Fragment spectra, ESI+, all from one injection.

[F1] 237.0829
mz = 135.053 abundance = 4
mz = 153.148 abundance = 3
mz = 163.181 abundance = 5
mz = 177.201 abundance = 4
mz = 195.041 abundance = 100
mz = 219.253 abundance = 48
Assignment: Reads as calcium adduct ion (CaC8H21O3S+). A better scan would help confirm this. It comes off at 19.8 min.

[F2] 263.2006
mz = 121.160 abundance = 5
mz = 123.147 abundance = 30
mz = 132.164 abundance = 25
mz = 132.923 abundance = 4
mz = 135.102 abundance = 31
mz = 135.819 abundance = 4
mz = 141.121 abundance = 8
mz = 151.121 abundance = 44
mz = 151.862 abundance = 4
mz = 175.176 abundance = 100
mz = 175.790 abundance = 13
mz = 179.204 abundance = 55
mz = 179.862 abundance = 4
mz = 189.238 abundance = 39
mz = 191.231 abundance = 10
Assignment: Ion formula C17H27O2+; adduct and structure open. A better scan would help confirm this. Much of the strong signal is not assigned to this ion. It comes off at 19.8 min.

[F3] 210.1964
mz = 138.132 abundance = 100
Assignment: Ion formula C12H24N3+; adduct and structure open. A better scan would help confirm this. Much of the strong signal is not assigned to this ion. It comes off at 19.9 min.

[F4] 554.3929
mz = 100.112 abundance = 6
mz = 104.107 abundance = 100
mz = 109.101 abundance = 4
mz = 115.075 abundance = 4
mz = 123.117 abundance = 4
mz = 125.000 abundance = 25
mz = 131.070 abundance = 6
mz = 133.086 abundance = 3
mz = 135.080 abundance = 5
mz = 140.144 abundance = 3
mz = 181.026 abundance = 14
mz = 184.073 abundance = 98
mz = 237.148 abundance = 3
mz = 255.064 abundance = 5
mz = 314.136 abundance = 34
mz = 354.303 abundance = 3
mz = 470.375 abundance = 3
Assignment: Fragments with one fitting formula: 104.107 C5H14NO+, 100.112 C6H14N+. Possible markers: 104.107 (choline). Ranked ion formulas (unconfirmed): C33H52N3O4+ (score 0.12, explains 90%). It comes off at 20.0 min.

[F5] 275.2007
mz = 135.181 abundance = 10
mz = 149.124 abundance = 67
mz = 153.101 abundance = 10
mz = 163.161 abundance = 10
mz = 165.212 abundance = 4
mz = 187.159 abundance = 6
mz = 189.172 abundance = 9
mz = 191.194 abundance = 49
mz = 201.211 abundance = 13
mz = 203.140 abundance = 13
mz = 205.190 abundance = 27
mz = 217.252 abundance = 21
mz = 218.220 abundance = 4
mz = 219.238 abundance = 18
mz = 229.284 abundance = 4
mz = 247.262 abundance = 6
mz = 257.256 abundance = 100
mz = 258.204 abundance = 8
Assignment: Ion formula C18H27O2+; adduct and structure open. A better scan would help confirm this. Much of the strong signal is not assigned to this ion. It comes off at 20.0 min.

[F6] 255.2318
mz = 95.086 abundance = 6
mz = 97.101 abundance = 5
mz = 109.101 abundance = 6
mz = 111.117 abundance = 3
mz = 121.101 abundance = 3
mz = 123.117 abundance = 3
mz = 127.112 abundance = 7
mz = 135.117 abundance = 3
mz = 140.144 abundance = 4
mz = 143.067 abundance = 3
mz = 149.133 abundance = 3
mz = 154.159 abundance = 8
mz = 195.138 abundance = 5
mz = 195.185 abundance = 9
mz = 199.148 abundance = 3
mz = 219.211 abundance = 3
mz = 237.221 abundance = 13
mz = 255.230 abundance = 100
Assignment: Mass differences fit H2O to 237.221, 2 H2O to 219.211. C16H31O2+; most likely C16H30O2 as [M+H]+. No structure assigned. It comes off at 20.1 min.

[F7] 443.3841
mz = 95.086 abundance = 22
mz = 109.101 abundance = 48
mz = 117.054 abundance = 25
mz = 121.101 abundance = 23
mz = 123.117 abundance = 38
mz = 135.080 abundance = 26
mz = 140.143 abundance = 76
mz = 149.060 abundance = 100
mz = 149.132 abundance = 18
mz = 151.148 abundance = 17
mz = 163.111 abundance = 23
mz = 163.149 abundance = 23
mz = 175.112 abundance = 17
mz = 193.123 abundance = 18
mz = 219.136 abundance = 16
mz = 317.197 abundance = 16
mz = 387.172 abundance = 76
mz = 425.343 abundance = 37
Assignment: Fragments with one fitting formula: 163.149 C12H19+, 151.148 C11H19+, 140.143 C9H18N+, 123.117 C9H15+, 121.101 C9H13+, 117.054 C5H9O3+, 109.101 C8H13+, 95.086 C7H11+. It comes off at 20.2 min.

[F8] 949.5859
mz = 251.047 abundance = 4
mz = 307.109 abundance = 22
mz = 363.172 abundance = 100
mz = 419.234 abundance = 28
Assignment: Ion formula probably C56H87O8P2+. It comes off at 20.2 min.
Chance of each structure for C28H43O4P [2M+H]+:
- bis(2,4-ditert-butylphenyl) hydrogen phosphate, CC(C)(C)c1ccc(OP(=O)(O)Oc2ccc(C(C)(C)C)cc2C(C)(C)C)c(C(C)(C)C)c1 (30%)
- other (70%)

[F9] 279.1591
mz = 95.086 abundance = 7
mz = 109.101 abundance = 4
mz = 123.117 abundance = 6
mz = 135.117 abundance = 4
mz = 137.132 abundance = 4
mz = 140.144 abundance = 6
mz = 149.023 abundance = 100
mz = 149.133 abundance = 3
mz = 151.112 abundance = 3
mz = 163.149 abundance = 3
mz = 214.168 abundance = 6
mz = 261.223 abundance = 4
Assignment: C16H23O4+; most likely C16H22O4 as [M+H]+. No structure assigned. It comes off at 20.2 min.
Chance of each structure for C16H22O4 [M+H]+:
- Diisobutyl phthalate, CC(C)COC(=O)c1ccccc1C(=O)OCC(C)C (17%)
- Dibutyl phthalate, CCCCOC(=O)c1ccccc1C(=O)OCCCC (15%)
- Octyl hydrogen phthalate, CCCCCCCCOC(=O)c1ccccc1C(=O)O (11%)
- MEHP, CCCCC(CC)COC(=O)c1ccccc1C(=O)O (7%)
- other (50%)

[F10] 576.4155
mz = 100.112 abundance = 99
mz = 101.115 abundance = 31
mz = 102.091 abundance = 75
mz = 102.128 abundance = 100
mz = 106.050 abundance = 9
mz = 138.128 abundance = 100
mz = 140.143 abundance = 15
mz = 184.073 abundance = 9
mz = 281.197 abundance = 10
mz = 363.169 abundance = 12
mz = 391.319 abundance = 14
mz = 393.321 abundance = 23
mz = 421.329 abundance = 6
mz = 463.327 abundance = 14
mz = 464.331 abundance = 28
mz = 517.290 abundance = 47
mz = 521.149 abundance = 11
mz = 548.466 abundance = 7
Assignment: Fragments with one fitting formula: 140.143 C9H18N+, 138.128 C9H16N+, 106.050 C3H8NO3+, 102.128 C6H16N+, 100.112 C6H14N+. It comes off at 20.4 min.

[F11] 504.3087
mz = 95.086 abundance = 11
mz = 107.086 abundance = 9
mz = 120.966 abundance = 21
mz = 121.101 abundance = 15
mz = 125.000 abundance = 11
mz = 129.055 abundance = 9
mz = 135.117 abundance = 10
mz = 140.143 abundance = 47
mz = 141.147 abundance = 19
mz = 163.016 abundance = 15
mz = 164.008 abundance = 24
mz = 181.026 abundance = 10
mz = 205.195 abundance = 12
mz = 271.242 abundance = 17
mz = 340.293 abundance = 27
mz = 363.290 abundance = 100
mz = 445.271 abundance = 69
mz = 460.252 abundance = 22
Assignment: Mass differences fit C2H8NO4P to 363.290. Ion formula probably C25H47NO7P+. It comes off at 20.6 min.

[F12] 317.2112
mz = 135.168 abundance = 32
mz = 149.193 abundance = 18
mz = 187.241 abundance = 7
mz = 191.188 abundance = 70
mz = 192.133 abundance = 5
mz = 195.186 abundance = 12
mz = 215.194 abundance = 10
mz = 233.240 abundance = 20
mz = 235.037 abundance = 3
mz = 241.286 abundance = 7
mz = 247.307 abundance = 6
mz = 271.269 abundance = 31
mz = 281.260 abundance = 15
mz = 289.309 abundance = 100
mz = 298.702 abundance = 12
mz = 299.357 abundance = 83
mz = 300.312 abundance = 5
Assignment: Ion formula C20H29O3+; adduct and structure open. A better scan would help confirm this. Much of the strong signal is not assigned to this ion. It comes off at 20.6 min.

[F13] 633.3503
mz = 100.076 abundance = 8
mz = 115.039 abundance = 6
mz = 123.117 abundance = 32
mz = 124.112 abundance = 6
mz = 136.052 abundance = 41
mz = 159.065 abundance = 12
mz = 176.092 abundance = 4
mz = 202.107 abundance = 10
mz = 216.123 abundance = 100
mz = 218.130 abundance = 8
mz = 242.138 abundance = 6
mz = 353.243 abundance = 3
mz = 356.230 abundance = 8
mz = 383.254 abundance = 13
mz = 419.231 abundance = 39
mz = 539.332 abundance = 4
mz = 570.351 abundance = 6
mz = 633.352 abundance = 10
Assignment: Fragments with one fitting formula: 124.112 C8H14N+, 123.117 C9H15+, 115.039 C5H7O3+. It comes off at 20.7 min.

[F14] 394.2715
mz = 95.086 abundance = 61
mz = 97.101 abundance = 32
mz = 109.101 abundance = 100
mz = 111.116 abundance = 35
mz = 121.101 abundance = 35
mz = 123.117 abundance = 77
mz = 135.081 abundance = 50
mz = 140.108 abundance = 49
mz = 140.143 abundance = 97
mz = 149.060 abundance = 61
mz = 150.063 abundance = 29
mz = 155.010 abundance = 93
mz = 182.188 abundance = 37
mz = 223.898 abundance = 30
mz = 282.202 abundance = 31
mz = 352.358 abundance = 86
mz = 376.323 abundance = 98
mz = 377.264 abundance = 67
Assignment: Fragments with one fitting formula: 140.143 C9H18N+, 140.108 C8H14NO+, 123.117 C9H15+, 121.101 C9H13+, 111.116 C8H15+, 109.101 C8H13+, 97.101 C7H13+, 95.086 C7H11+. It comes off at 20.7 min.

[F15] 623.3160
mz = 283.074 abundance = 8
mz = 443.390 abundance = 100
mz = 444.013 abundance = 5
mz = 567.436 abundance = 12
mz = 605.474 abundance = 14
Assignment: Ion formula C27H53NaO12P+; adduct and structure open. A better scan would help confirm this. Much of the strong signal is not assigned to this ion. It comes off at 20.8 min.

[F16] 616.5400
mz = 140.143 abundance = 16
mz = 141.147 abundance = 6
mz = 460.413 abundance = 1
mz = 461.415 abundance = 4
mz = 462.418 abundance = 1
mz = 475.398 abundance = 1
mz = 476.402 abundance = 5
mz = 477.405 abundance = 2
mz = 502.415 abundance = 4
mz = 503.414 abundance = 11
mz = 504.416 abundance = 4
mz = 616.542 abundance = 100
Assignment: Likely inorganic or metal-containing ion. A better scan would help confirm this. It comes off at 20.8 min.

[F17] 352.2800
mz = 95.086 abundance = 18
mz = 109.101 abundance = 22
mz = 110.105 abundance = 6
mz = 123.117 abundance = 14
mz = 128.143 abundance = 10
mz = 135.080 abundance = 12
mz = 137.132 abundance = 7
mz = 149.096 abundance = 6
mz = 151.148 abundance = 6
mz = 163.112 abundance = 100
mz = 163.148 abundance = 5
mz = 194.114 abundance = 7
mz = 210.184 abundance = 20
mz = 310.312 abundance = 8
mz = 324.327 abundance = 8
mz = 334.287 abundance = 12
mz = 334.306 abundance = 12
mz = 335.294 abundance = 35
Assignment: Fragments with one fitting formula: 163.148 C12H19+, 151.148 C11H19+, 137.132 C10H17+, 128.143 C8H18N+, 123.117 C9H15+, 109.101 C8H13+, 95.086 C7H11+. It comes off at 20.8 min.

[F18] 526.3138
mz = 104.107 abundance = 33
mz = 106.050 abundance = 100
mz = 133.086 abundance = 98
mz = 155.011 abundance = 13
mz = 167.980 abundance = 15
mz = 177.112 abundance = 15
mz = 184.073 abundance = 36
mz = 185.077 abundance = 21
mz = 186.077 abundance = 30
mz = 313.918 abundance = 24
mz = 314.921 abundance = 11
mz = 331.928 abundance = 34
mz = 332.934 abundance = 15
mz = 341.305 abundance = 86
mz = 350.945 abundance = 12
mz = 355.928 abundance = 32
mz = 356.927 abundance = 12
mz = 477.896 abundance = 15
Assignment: Probably LPS 18:0, C24H48NO9P, as [M+H]+. It comes off at 20.8 min.

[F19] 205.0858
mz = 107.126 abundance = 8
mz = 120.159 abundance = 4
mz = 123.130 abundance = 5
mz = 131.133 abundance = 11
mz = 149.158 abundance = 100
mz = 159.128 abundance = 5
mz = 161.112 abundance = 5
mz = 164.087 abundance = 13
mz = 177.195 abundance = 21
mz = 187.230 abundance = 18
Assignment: Ion formula C12H13O3+; adduct and structure open. A better scan would help confirm this. Much of the strong signal is not assigned to this ion. It comes off at 20.9 min.

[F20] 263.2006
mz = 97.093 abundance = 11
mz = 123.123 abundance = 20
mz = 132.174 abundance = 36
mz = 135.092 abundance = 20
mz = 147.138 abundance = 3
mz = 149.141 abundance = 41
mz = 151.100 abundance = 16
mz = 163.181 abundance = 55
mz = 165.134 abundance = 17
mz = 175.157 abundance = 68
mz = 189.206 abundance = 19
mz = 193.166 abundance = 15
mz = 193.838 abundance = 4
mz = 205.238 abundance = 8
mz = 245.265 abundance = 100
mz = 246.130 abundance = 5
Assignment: Ion formula C17H27O2+; adduct and structure open. A better scan would help confirm this. Much of the strong signal is not assigned to this ion. It comes off at 20.9 min.

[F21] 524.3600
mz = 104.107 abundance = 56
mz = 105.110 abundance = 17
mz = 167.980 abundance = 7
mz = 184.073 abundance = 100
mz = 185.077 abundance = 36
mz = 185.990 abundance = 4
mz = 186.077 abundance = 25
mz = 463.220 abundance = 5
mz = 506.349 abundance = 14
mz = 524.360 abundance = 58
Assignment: Mass differences fit H2O to 506.349. Ion formula probably C26H53NO7P+. The selected precursor is its M+2 isotope peak. It comes off at 20.9 min.

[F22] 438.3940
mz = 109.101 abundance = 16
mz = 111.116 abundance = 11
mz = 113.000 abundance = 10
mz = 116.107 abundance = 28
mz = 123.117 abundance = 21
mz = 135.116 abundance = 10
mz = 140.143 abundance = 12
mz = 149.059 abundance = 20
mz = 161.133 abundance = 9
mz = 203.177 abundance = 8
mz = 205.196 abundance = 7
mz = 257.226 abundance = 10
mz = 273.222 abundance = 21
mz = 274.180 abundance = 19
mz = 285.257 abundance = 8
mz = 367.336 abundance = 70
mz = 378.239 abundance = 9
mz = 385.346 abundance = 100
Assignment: Fragment formulas: 385.346 C27H45O+, 367.336 C27H43+, 149.059 C9H9O2+, 123.117 C9H15+. Ion formula probably C27H52NO3+. It comes off at 20.9 min.

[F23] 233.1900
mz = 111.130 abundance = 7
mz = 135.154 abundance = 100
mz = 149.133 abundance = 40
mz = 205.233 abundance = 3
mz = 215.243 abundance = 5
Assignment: Ion formula C16H25O+; adduct and structure open. A better scan would help confirm this. Much of the strong signal is not assigned to this ion. It comes off at 21.1 min.

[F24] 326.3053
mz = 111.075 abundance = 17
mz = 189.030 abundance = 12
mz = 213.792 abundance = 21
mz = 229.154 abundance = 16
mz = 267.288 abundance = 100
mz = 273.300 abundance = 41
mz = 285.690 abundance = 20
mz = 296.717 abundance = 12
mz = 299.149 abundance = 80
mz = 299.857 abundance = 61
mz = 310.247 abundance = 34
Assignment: Ion formula C20H40NO2+; adduct and structure open. Much of the strong signal is not assigned to this ion. It comes off at 21.2 min.

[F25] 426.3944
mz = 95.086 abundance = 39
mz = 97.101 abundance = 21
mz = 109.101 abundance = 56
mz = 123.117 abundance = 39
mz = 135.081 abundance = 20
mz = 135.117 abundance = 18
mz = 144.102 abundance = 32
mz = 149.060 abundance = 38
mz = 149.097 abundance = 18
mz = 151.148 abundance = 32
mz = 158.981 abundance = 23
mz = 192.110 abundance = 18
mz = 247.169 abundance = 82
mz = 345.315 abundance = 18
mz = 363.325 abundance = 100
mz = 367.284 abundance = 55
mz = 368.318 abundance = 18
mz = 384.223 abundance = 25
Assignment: Ion formula probably C26H52NO3+. A better scan would help confirm this. It comes off at 21.2 min.

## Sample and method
Organism: Homo sapiens
MS platform: LTQ Orbitrap Velos
Preparation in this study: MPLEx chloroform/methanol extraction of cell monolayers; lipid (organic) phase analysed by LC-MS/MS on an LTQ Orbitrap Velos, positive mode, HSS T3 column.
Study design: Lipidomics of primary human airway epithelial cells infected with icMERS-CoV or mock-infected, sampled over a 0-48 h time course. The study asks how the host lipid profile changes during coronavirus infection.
Treatment: icMERS-CoV infection
Time: 48 h
Method: lipidomics LC-MS/MS positive mode, HSS T3 column, LTQ Orbitrap Velos
Material: primary human airway epithelial cells
Project: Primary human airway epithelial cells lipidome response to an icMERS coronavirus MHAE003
